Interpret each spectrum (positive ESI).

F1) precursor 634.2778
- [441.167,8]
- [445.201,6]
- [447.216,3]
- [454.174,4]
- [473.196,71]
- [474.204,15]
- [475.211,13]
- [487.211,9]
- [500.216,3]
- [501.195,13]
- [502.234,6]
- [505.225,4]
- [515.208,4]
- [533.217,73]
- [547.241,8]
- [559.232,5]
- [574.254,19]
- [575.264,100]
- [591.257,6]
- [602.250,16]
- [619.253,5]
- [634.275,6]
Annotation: Precursor loses CH4O to 602.250, C2H4O2 to 574.254. RT 15.3 min.

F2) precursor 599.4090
- [93.070,10] C7H9+
- [95.085,8] C7H11+
- [105.070,8] C8H9+
- [119.085,16] C9H11+
- [121.101,15] C9H13+
- [133.101,10] C10H13+
- [137.096,11] C9H13O+
- [145.101,13] C11H13+
- [147.080,29] C10H11O+
- [151.075,13] C9H11O2+
- [157.101,17] C12H13+
- [159.117,8] C12H15+
- [163.112,13] C11H15O+
- [165.091,92] C10H13O2+
- [171.117,11] C13H15+
- [183.117,14] C14H15+
- [185.132,12] C14H17+
- [203.143,41] C14H19O+
- [211.148,10] C16H19+
- [221.154,100] C14H21O2+
- [247.169,24] C16H23O2+
- [287.201,15] C19H27O2+
Annotation: Tentative composition C40H55O4+. RT 15.5 min.

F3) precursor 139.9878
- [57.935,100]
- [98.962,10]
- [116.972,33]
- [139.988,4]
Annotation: Reads as inorganic or metal-containing ion. RT 15.2 min.

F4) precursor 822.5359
- [91.054,4]
- [93.070,11] C7H9+
- [94.023,4]
- [95.086,11] C7H11+
- [97.101,4]
- [105.071,5]
- [107.086,9] C8H11+
- [109.101,9] C8H13+
- [119.086,5] C9H11+
- [121.101,7] C9H13+
- [131.086,7]
- [159.118,9]
- [205.796,5]
- [209.118,6]
- [223.133,11] C13H19O3+
- [227.161,6]
- [237.114,20] C16H15NO+•
- [273.186,10]
- [291.198,100] C21H25N+•
- [295.978,6]
- [335.259,37] C24H33N+•
Annotation: Tentative composition C45H76NO12+. A better scan would help confirm this. RT 15.4 min.

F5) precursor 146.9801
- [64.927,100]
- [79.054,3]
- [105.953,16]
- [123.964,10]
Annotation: Reads as inorganic or metal-containing ion. A better scan would help confirm this. RT 15.4 min.

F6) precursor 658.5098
- [87.044,9] C4H7O2+
- [89.060,100] C4H9O2+
- [133.086,45] C6H13O3+
- [177.112,5] C8H17O4+
Annotation: Ion C33H72NO11+, likely [M+NH4]+ of C33H68O11; structure open. RT 15.3 min.
Candidates for C33H68O11 [M+NH4]+, with the chance of each: C13-Alcohol-10-ethoxylate, CCCCCCCCCCCCCOCCOCCOCCOCCOCCOCCOCCOCCOCCOCCO 0.12 | CCCCCCCCCCCC(C)OCCOCCOCCOCCOCCOCCOCCOCCOCCOCCO 0.12 | CC(C)CCCCCCCCCCOCCOCCOCCOCCOCCOCCOCCOCCOCCOCCO 0.05 | not listed 0.71

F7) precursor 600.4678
- [89.059,70] C4H9O2+
- [119.085,30] C9H11+
- [133.086,35] C6H13O3+
- [145.101,30] C11H13+
- [147.080,24] C10H11O+
- [157.101,22] C12H13+
- [163.112,41] C11H15O+
- [165.091,79] C10H13O2+
- [181.122,45] C11H17O2+
- [203.143,43] C14H19O+
- [221.154,100] C14H21O2+
- [234.162,23] C15H22O2+•
- [247.170,36]
- [287.201,24] C19H27O2+
- [299.201,27] C20H27O2+
- [313.216,23] C21H29O2+
- [325.216,32] C22H29O2+
- [340.239,65]
- [352.239,29]
- [425.268,34]
- [427.284,25]
- [440.292,46]
Annotation: [M+NH4]+ of C30H62O10; probably Polidocanol, CCCCCCCCCCCCOCCOCCOCCOCCOCCOCCOCCOCCOCCO or a near isomer. RT 15.5 min.
Candidates for C30H62O10 [M+NH4]+, with the chance of each: Polidocanol, CCCCCCCCCCCCOCCOCCOCCOCCOCCOCCOCCOCCOCCO 0.38 | not listed 0.62

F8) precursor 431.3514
- [69.070,6] C5H9+
- [71.085,7] C5H11+
- [81.070,7] C6H9+
- [83.085,6] C6H11+
- [95.085,8] C7H11+
- [97.101,6] C7H13+
- [109.101,7] C8H13+
- [137.060,8] C8H9O2+
- [151.075,36] C9H11O2+
- [165.054,20] C9H9O3+
- [165.091,16] C10H13O2+
- [167.070,100] C9H11O3+
- [175.075,7] C11H11O2+
- [177.091,10] C11H13O2+
- [179.069,10] C10H11O3+
- [189.091,10] C12H13O2+
- [193.086,16] C11H13O3+
- [203.106,8] C13H15O2+
- [207.101,17] C12H15O3+
- [217.120,6]
- [221.117,6] C13H17O3+
- [331.352,6]
Annotation: Ion C28H47O3+, likely [M+H]+ of C28H46O3; structure open. RT 15.3 min.
Candidates for C28H46O3 [M+H]+, with the chance of each: CC(=CCC1=C(O)C(C)=C(C)C(=O)C1=O)CCCC(C)CCCC(C)CCCC(C)C 0.25 | CC1=C(C)C2=C(CCC(C)(CCCC(C)CCCC(C)CCCC(C)C)O2)C(=O)C1=O 0.19 | 2-hexadecyl-2,7,8-trimethyl-3,4-dihydrochromene-5,6-dione, CCCCCCCCCCCCCCCCC1(C)CCC2=C(O1)C(C)=C(C)C(=O)C2=O 0.03 | not listed 0.53

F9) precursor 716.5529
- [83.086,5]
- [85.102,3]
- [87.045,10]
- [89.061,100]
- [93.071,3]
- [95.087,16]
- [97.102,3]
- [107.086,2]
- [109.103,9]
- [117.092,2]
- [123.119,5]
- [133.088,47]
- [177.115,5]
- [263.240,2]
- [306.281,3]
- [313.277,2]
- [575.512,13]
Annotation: Tentative composition C36H78NO12+. A better scan would help confirm this. RT 15.5 min.

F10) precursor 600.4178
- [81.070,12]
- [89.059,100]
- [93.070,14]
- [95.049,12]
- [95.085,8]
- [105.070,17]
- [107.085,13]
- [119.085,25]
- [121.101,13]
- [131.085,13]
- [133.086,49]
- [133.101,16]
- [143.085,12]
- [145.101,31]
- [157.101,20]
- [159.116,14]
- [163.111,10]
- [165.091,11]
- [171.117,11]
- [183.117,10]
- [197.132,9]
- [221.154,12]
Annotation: By mass alone: 171.117 C13H15+, 165.091 C10H13O2+, 163.111 C11H15O+, 159.116 C12H15+, 157.101 C12H13+, 145.101 C11H13+, 143.085 C11H11+, 133.101 C10H13+, 133.086 C6H13O3+, 131.085 C10H11+, 121.101 C9H13+, 119.085 C9H11+, 107.085 C8H11+, 105.070 C8H9+, 95.085 C7H11+, 95.049 C6H7O+, 93.070 C7H9+, 89.059 C4H9O2+, 81.070 C6H9+. RT 15.5 min.

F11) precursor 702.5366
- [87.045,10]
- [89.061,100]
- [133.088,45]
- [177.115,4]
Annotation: Tentative composition C35H76NO12+. RT 15.5 min.

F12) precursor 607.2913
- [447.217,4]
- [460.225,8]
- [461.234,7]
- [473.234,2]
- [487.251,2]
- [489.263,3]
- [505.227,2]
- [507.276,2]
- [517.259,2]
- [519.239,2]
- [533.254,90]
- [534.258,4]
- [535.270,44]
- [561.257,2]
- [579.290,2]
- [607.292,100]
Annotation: Formula candidates: C30H48NaO9S+ (score 0.26, explains 87%). RT 15.5 min.

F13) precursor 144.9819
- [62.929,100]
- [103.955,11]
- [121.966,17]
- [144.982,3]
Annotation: Reads as inorganic or metal-containing ion. RT 15.4 min.

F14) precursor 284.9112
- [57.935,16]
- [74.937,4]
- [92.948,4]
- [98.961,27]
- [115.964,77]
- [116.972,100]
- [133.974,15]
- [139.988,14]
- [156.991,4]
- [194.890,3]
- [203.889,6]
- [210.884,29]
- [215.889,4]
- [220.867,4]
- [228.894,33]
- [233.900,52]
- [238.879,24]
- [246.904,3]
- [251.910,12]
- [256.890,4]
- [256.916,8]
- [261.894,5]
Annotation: Reads as inorganic or metal-containing ion. RT 15.3 min.

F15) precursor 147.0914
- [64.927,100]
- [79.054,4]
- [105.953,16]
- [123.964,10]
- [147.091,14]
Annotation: Tentative composition C9H11N2+. This spectrum alone may not be enough to confirm it. Some main peaks are unassigned, so the spectrum may be mixed. RT 15.4 min.

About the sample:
Source: Piper fimbriulatum
Preparation in this study: Plant extracts analysed by untargeted LC-MS/MS on an Orbitrap ID-X; injection volume 1 uL for samples, 10 uL for blanks.
Method: Orbitrap ID-X, LC-MS/MS
Project: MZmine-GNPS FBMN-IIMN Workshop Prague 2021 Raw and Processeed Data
